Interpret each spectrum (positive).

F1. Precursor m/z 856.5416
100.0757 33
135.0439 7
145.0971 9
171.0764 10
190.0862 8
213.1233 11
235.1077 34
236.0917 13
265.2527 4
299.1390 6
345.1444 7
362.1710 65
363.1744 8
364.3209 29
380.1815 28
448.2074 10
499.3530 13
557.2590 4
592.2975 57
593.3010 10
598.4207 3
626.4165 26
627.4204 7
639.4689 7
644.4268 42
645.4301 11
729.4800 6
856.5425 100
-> Fragments with one fitting formula: 171.0764 C7H11N2O3+, 145.0971 C6H13N2O2+, 100.0757 C5H10NO+. Elutes at 529 s.

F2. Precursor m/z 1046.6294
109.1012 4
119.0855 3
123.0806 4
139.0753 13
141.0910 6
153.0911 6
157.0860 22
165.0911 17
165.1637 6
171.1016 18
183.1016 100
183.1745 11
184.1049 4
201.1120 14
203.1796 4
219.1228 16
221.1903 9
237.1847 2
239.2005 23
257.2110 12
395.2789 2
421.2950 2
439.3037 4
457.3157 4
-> Fragments with one fitting formula: 171.1016 C9H15O3+, 165.1637 C12H21+, 157.0860 C8H13O3+, 141.0910 C8H13O2+. Elutes at 480 s.

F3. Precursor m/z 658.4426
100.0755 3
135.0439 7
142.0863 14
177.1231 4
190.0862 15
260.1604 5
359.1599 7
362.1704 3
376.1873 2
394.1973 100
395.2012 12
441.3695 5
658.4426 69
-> Fragments with one fitting formula: 142.0863 C7H12NO2+. Ranked ion formulas (unconfirmed): C37H60N3O7+ (score 0.35, explains 93%). Elutes at 536 s.

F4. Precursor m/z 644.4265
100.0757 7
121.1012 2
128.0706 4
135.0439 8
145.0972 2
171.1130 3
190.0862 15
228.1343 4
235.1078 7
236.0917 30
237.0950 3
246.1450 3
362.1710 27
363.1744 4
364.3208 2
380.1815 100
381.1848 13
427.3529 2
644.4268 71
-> Tentative composition C36H58N3O7+. Elutes at 524 s.
Annotated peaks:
100.0757 C5H10NO+
128.0706 C6H10NO2+
135.0439 C8H7O2+
190.0862 C11H12NO2+
235.1078 C12H15N2O3+
236.0917 C12H14NO4+
362.1710 C18H24N3O5+
380.1815 C18H26N3O6+
644.4268 C36H58N3O7+ (precursor)

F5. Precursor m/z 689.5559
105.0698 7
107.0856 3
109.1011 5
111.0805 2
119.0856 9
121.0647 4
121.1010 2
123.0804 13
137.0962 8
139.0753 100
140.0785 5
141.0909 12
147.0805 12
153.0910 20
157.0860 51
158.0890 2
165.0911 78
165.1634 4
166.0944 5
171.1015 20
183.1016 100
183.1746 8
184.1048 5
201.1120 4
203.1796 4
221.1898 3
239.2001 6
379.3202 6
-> Ranked ion formulas (unconfirmed): C39H77O9+ (score 0.82, explains 89%). If right, neutral C39H76O9, [M+H]+. Under C39H77O9+: fragments: 239.2001 C15H27O2+, 203.1796 C15H23+, 201.1120 C10H17O4+, 183.1746 C12H23O+, 183.1016 C10H15O3+, 171.1015 C9H15O3+, 165.1634 C12H21+, 165.0911 C10H13O2+, 157.0860 C8H13O3+, 153.0910 C9H13O2+, 147.0805 C10H11O+, 141.0909 C8H13O2+, 139.0753 C8H11O2+, 137.0962 C9H13O+, 123.0804 C8H11O+, 121.0647 C8H9O+, 119.0856 C9H11+, 109.1011 C8H13+, 105.0698 C8H9+. Elutes at 545 s.

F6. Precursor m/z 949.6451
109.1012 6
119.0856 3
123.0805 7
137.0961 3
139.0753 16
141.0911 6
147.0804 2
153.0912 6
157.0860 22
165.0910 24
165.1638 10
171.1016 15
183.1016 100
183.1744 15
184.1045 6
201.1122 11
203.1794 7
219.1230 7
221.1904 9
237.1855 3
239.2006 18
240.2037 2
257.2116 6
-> Fragments with one fitting formula: 171.1016 C9H15O3+, 165.1638 C12H21+, 157.0860 C8H13O3+, 141.0911 C8H13O2+, 123.0805 C8H11O+, 109.1012 C8H13+. Elutes at 481 s.

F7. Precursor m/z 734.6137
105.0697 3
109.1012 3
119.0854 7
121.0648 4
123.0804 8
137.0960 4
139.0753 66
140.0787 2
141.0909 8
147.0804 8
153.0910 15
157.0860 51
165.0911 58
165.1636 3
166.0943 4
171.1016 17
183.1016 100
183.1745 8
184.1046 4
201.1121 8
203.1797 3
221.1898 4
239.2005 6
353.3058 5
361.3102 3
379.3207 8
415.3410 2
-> Ranked ion formulas (unconfirmed): C41H84NO9+ (score 0.85, explains 95%). Under C41H84NO9+: fragment formulas: 379.3207 C24H43O3+, 353.3058 C22H41O3+, 239.2005 C15H27O2+, 221.1898 C15H25O+, 201.1121 C10H17O4+, 183.1745 C12H23O+, 183.1016 C10H15O3+, 171.1016 C9H15O3+, 165.0911 C10H13O2+, 157.0860 C8H13O3+, 153.0910 C9H13O2+, 147.0804 C10H11O+, 141.0909 C8H13O2+, 139.0753 C8H11O2+, 137.0960 C9H13O+, 123.0804 C8H11O+, 121.0648 C8H9O+, 119.0854 C9H11+. Elutes at 545 s.

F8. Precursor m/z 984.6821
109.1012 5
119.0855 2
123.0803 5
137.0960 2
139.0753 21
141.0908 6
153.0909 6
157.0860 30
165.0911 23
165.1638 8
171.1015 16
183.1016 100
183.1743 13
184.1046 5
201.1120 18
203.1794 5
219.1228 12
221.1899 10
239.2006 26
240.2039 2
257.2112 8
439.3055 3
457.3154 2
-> Fragments with one fitting formula: 171.1015 C9H15O3+, 165.1638 C12H21+, 157.0860 C8H13O3+, 141.0908 C8H13O2+, 123.0803 C8H11O+, 109.1012 C8H13+. Elutes at 460 s.

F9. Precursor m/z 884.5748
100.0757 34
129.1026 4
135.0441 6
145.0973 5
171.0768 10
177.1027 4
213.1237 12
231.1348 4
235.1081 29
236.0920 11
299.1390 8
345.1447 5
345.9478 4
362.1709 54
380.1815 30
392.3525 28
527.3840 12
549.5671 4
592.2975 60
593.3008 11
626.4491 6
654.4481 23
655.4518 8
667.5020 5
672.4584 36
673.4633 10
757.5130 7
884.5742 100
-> Fragments with one fitting formula: 171.0768 C7H11N2O3+, 145.0973 C6H13N2O2+, 129.1026 C6H13N2O+, 100.0757 C5H10NO+. Elutes at 550 s.

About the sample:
Sample origin: Mycobacterium sp. BK558
Mass spectrometer: Q Exactive
Strain: Mycobacterium sp. BK558
Extract: methanol-water (1:1)
Method: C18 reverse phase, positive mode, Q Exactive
Material: culture supernatant
Medium: R2A
Study: Populus trees 153 microbial isolates
